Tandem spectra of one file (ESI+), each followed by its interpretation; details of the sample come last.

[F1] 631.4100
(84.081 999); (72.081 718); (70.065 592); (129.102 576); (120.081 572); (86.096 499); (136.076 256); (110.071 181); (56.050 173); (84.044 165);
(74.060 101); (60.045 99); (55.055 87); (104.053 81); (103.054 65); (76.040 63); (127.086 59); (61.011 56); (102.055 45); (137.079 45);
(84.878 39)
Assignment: Low-mass fragments fit 136.076 C8H10NO+, 129.102 C6H13N2O+, 127.086 C6H11N2O+, 120.081 C8H10N+, 110.071 C5H8N3+, 103.054 C8H7+, 86.096 C5H12N+, 84.081 C5H10N+, 84.044 C4H6NO+, 76.040 C2H6NO2+, 74.060 C3H8NO+, 72.081 C4H10N+, 70.065 C4H8N+, 60.045 C2H6NO+, 56.050 C3H6N+, 55.055 C4H7+. Ranked ion formulas (unconfirmed): C39H55N2O5+ (score 0.30, explains 87%). It comes off at 253 s.

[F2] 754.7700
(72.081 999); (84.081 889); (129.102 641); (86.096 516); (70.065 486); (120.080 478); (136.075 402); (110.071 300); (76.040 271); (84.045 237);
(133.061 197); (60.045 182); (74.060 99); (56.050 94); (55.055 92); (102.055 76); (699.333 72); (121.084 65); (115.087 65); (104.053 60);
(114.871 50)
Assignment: Low-mass fragments fit 136.075 C8H10NO+, 129.102 C6H13N2O+, 120.080 C8H10N+, 115.087 C5H11N2O+, 110.071 C5H8N3+, 102.055 C4H8NO2+, 86.096 C5H12N+, 84.081 C5H10N+, 84.045 C4H6NO+, 76.040 C2H6NO2+, 74.060 C3H8NO+, 72.081 C4H10N+, 70.065 C4H8N+, 60.045 C2H6NO+, 56.050 C3H6N+, 55.055 C4H7+. It comes off at 251 s.

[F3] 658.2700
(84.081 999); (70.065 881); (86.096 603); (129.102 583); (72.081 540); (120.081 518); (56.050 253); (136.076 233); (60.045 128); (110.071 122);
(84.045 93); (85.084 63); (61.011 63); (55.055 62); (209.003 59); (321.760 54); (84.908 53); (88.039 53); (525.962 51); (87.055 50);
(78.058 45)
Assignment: Low-mass fragments fit 136.076 C8H10NO+, 129.102 C6H13N2O+, 120.081 C8H10N+, 110.071 C5H8N3+, 88.039 C3H6NO2+, 87.055 C3H7N2O+, 86.096 C5H12N+, 84.081 C5H10N+, 84.045 C4H6NO+, 72.081 C4H10N+, 70.065 C4H8N+, 60.045 C2H6NO+, 56.050 C3H6N+, 55.055 C4H7+. It comes off at 255 s.

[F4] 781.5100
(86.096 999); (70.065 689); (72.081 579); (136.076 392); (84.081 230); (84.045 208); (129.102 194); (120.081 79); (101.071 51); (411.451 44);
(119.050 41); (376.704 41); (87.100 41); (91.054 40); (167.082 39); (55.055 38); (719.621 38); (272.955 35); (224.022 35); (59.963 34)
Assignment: Low-mass fragments fit 136.076 C8H10NO+, 129.102 C6H13N2O+, 120.081 C8H10N+, 101.071 C4H9N2O+, 86.096 C5H12N+, 84.081 C5H10N+, 84.045 C4H6NO+, 72.081 C4H10N+, 70.065 C4H8N+. It comes off at 261 s.

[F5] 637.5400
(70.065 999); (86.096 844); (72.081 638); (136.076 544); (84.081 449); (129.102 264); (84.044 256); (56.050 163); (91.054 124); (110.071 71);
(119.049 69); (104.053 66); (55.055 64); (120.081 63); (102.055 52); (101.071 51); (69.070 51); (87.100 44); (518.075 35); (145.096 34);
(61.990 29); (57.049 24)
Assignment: Low-mass fragments fit 136.076 C8H10NO+, 129.102 C6H13N2O+, 120.081 C8H10N+, 110.071 C5H8N3+, 102.055 C4H8NO2+, 101.071 C4H9N2O+, 91.054 C7H7+, 86.096 C5H12N+, 84.081 C5H10N+, 84.044 C4H6NO+, 72.081 C4H10N+, 70.065 C4H8N+, 69.070 C5H9+, 56.050 C3H6N+, 55.055 C4H7+. Ranked ion formulas (unconfirmed): C40H69N4O2+ (score 0.22, explains 90%). It comes off at 256 s.

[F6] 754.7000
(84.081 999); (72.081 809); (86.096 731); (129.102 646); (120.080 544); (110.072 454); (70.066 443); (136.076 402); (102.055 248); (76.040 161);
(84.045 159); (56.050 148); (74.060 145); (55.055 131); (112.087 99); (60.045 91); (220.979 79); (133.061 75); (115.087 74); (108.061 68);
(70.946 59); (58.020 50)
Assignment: Low-mass fragments fit 136.076 C8H10NO+, 120.080 C8H10N+, 115.087 C5H11N2O+, 112.087 C5H10N3+, 102.055 C4H8NO2+, 86.096 C5H12N+, 84.081 C5H10N+, 84.045 C4H6NO+, 76.040 C2H6NO2+, 74.060 C3H8NO+, 72.081 C4H10N+, 70.066 C4H8N+, 60.045 C2H6NO+, 56.050 C3H6N+, 55.055 C4H7+. It comes off at 253 s.

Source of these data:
Species: Mus musculus
Instrument: Q Exactive
Preparation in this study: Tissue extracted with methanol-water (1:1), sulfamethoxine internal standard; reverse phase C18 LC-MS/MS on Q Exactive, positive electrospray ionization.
Sex: female
Extract: methanol-water (1:1)
Material: uterine cervix
Method: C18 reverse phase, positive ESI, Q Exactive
Study: ABX 3D Mouse Plates 17-21
Tags: Antibiotics, mouse models
Repository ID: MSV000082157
